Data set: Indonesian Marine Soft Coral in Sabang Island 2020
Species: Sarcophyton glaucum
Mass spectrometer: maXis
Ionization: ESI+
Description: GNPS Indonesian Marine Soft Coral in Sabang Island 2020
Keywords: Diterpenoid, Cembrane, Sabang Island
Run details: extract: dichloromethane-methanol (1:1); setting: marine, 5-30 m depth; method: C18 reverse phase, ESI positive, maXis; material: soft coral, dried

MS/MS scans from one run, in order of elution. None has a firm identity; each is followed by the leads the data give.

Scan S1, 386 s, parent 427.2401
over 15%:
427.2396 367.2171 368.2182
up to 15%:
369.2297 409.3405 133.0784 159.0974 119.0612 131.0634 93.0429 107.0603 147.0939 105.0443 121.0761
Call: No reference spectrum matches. No confident formula. Losses from the precursor: C2H4O2 to 367.2171. By mass alone: 107.0603 C6H7N2+, 105.0443 C6H5N2+.

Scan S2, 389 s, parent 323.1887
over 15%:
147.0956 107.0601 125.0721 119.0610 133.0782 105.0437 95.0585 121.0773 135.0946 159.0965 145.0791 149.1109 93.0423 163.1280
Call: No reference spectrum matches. No confident formula. By mass alone: 107.0601 C6H7N2+.

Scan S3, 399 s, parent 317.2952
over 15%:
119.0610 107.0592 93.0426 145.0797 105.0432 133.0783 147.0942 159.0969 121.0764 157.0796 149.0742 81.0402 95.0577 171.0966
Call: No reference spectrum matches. No confident formula. By mass alone: 119.0610 C7H7N2+.

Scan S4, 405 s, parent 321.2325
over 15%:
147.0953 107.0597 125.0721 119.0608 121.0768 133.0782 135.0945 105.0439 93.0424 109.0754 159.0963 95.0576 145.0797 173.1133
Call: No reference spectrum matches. No confident formula. By mass alone: 119.0608 C7H7N2+, 109.0754 C6H9N2+.

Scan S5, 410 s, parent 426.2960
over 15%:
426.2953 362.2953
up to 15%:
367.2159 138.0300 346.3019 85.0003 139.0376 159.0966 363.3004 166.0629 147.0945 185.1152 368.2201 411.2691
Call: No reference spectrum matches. No confident formula. By mass alone: 138.0300 C5H4N3O2+.

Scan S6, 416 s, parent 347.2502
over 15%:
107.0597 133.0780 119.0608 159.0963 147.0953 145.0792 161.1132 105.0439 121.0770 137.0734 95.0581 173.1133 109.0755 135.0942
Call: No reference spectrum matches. No confident formula. By mass alone: 119.0608 C7H7N2+, 109.0755 C6H9N2+.

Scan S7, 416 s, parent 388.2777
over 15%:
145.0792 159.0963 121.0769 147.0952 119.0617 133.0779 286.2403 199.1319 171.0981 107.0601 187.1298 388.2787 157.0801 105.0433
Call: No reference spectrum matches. No confident formula. By mass alone: 107.0601 C6H7N2+.

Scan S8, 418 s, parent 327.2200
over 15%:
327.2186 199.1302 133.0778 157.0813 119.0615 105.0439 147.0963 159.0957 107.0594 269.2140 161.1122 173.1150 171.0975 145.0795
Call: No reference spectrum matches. No confident formula.

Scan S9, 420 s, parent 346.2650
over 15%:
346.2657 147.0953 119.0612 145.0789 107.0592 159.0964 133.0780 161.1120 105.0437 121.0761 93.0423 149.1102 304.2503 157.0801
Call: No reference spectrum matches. No confident formula.

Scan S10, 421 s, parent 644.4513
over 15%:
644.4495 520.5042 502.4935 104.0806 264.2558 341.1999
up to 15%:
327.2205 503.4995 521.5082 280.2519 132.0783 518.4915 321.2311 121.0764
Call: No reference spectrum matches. No confident formula.

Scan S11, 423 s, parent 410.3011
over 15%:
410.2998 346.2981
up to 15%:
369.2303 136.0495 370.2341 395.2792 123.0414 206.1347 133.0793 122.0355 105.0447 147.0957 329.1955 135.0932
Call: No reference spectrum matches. No confident formula. By mass alone: 105.0447 C6H5N2+.

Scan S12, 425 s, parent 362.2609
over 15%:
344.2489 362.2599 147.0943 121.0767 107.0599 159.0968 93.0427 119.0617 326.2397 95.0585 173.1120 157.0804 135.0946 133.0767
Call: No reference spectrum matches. No confident formula. Losses from the precursor: H2O to 344.2489, 2 H2O to 326.2397. By mass alone: 107.0599 C6H7N2+.

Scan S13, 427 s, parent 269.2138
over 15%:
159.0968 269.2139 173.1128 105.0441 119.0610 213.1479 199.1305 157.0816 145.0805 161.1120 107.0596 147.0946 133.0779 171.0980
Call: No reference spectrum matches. No confident formula.

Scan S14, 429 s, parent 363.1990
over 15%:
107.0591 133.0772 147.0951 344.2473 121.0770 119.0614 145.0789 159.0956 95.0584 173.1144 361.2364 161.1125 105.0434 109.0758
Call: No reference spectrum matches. No confident formula. By mass alone: 109.0758 C6H9N2+.

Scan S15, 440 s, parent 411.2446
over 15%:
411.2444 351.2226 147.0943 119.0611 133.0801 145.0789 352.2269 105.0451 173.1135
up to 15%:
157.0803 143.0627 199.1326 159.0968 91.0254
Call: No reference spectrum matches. No confident formula. Losses from the precursor: C2H4O2 to 351.2226. By mass alone: 105.0451 C6H5N2+.
